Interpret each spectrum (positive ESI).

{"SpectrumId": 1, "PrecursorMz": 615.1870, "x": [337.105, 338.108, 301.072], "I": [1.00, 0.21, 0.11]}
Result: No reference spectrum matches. Formula candidates: C22H35N2O18+ (100% of fragment height). RT = 2.6 min

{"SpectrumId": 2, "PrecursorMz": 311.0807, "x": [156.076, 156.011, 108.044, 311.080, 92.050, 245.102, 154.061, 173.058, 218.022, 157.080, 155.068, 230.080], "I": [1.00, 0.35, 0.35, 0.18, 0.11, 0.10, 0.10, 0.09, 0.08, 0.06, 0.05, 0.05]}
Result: [M+H]+ of C12H14N4O4S, probably Sulfadimethoxine, COc1cc(NS(=O)(=O)c2ccc(N)cc2)nc(OC)n1. Estimated probability 0.79. RT = 3.8 min.
Peak assignments: 92.050 = C6H6N+; 108.044 = C6H6NO+; 154.061 = C6H8N3O2+; 156.011 = C6H6NO2S+; 156.076 = C6H10N3O2+; 218.022 = C6H8N3O4S+ loss of C6H7N; 245.102 = C12H13N4O2+ loss of H2O2S; 311.080 = C12H15N4O4S+ (precursor)
Chance of each structure for C12H14N4O4S [M+H]+: Sulfadimethoxine, COc1cc(NS(=O)(=O)c2ccc(N)cc2)nc(OC)n1, p=79%; sulphamoprine, COc1cc(OC)nc(NS(=O)(=O)c2ccc(N)cc2)n1, p=9%; Sulfadoxine, COc1ncnc(NS(=O)(=O)c2ccc(N)cc2)c1OC, p=5%; other, p=7%

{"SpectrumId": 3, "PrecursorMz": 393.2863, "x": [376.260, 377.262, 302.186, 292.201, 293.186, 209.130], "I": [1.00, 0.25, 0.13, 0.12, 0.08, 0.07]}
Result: Tentatively CC(C)(C)C(=O)Nc1cc(NC(=O)C(C)(C)C)cc(NC(=O)C(C)(C)C)c1 (C21H33N3O3, [M+NH4]+). Estimated probability 0.67. RT = 5.6 min.
Peak assignments: 292.201 = C16H26N3O2+; 293.186 = C16H25N2O3+; 302.186 = C19H26O3+•; 376.260 = C21H34N3O3+ loss of NH3
Chance of each structure for C21H33N3O3 [M+NH4]+: CC(C)(C)C(=O)Nc1cc(NC(=O)C(C)(C)C)cc(NC(=O)C(C)(C)C)c1, p=67%; N-[3,5-bis(2-methylbutanoylamino)phenyl]-2-methylbutanamide, CCC(C)C(=O)Nc1cc(NC(=O)C(C)CC)cc(NC(=O)C(C)CC)c1, p=5%; other, p=28%

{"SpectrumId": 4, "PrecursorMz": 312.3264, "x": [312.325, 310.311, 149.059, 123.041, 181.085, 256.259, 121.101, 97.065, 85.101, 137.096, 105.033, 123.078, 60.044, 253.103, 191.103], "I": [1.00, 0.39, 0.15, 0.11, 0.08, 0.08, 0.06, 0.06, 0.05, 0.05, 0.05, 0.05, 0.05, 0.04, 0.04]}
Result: Tentative composition C20H42NO+. RT = 9.0 min

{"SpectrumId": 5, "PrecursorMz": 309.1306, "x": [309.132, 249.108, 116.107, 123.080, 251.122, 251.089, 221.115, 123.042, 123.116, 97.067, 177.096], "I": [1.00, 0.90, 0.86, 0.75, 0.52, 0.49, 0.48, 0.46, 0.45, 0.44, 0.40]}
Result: Tentative composition C14H22NaO6+. Estimated probability 0.72. RT = 9.2 min.
Peak assignments: 123.116 = C9H15+; 221.115 = C11H18NaO3+ loss of C3H4O3; 249.108 = C12H18NaO4+ loss of C2H4O2; 251.089 = C11H16NaO5+ loss of C3H6O; 309.132 = C14H22NaO6+ (precursor)
Chance of each structure for C14H22O6 [M+Na]+: C=CCOC1OC(C)C(OC(C)=O)C2OC(C)(C)OC12, p=10%; CC(=O)OC1C(CC=O)OC2COC(C)(C)OC2C1C, p=4%; other, p=86%

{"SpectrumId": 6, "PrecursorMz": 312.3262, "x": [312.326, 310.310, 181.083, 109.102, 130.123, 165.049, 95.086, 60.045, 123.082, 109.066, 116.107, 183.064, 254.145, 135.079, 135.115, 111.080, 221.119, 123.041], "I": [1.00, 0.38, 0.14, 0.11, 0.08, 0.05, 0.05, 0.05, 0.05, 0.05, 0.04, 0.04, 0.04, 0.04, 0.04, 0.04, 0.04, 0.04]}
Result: C20H42NO+; most likely C20H41NO as [M+H]+. No structure assigned. RT = 9.5 min

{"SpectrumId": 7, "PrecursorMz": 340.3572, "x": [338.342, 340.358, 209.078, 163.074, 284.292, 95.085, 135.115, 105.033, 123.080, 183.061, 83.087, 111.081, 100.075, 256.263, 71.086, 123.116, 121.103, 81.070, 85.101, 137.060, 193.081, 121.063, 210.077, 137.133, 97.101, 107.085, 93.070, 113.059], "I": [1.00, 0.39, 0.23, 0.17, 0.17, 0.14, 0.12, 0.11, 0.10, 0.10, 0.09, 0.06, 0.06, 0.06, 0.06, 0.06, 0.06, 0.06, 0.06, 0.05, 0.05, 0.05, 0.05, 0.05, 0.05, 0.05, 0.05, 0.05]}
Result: Composition C22H46NO+; not identified further. A better scan would help confirm this. RT = 9.9 min

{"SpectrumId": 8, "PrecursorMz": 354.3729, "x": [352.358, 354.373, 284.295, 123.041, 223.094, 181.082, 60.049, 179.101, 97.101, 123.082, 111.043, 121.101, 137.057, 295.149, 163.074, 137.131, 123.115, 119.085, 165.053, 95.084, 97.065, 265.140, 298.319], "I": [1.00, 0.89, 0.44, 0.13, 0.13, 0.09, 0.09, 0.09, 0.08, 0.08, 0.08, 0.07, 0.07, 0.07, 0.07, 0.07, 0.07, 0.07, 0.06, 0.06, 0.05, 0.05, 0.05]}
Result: Tentative composition C23H48NO+. RT = 10.0 min

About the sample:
MS platform: maXis
Method: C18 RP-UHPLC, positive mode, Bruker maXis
Run type: blank
Study: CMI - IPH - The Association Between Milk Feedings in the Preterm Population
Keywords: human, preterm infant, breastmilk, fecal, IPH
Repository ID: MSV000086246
